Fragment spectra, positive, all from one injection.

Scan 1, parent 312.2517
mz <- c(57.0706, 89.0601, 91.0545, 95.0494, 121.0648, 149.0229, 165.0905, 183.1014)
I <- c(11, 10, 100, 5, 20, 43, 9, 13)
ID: Likely NP-40, CC(C)(C)CC(C)(C)c1ccc(OCCOCCO)cc1 (C18H30O3, [M+NH4]+). Confidence 0.76. Retention time: 9.8 min.
Peak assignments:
  183.1014 C10H15O3+
  165.0905 C10H13O2+
  121.0648 C8H9O+
  95.0494 C6H7O+
  91.0545 C7H7+
  57.0706 C4H9+
Structure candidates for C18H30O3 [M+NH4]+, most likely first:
  NP-40, CC(C)(C)CC(C)(C)c1ccc(OCCOCCO)cc1: 0.76
  other: 0.24

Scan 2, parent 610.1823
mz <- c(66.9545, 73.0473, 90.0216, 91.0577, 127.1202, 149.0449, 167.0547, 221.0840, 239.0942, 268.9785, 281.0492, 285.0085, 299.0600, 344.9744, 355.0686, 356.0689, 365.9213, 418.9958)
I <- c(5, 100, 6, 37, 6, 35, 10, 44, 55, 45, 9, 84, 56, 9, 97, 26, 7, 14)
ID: Likely siloxane background ion. Confidence 0.95. Retention time: 10.5 min.

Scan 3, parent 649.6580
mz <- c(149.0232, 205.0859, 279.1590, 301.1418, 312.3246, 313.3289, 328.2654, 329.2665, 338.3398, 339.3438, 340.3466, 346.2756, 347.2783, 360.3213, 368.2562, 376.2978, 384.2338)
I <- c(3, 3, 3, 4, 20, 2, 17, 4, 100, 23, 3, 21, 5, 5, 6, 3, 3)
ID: Ion formula probably C42H85N2O2+. Class: Fatty Acyls. Confidence 0.70. Retention time: 13.7 min.
Peak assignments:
  338.3398 C22H44NO+
  312.3246 C20H42NO+

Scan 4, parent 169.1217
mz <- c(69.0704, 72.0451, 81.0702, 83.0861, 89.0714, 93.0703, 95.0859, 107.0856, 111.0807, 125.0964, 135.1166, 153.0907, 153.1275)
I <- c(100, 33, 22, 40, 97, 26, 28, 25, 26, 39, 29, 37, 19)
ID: C10H17O2+; most likely C10H16O2 as [M+H]+. No structure assigned. Confidence 0.82. Retention time: 14.0 min.
Peak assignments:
  153.0907 C9H13O2+ loss of CH4
  125.0964 C8H13O+ loss of C2H4O
  111.0807 C7H11O+ loss of C3H6O
  107.0856 C8H11+ loss of C2H6O2
  95.0859 C7H11+ loss of C3H6O2
  93.0703 C7H9+ loss of C3H8O2
  83.0861 C6H11+ loss of C4H6O2
  81.0702 C6H9+ loss of C4H8O2
  69.0704 C5H9+

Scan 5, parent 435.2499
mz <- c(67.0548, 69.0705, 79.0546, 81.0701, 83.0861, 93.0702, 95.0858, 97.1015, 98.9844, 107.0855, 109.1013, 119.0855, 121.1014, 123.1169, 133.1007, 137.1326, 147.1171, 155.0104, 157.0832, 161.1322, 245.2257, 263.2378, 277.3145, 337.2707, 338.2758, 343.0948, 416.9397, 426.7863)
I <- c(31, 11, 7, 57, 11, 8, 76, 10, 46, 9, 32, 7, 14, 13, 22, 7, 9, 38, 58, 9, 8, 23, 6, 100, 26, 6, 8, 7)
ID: Composition C21H40O7P+; not identified further. Confidence 1.00. Retention time: 14.2 min.
Peak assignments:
  263.2378 C18H31O+
  245.2257 C18H29+
  161.1322 C12H17+
  155.0104 C3H8O5P+
  147.1171 C11H15+
  137.1326 C10H17+
  133.1007 C10H13+
  123.1169 C9H15+
  121.1014 C9H13+
  119.0855 C9H11+
  109.1013 C8H13+
  107.0855 C8H11+
  98.9844 H4O4P+
  97.1015 C7H13+
  95.0858 C7H11+
  93.0702 C7H9+
  83.0861 C6H11+
  81.0701 C6H9+
  79.0546 C6H7+
  69.0705 C5H9+
  67.0548 C5H7+

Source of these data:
Organisms in the study include: Bacteria, Fungi
Acquired on: Q Exactive Plus
Sample metadata: setting: high humidity chamber (94% relative humidity); material: building material coupon swab
Data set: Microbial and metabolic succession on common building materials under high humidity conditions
Tags: metabolomics, built environment
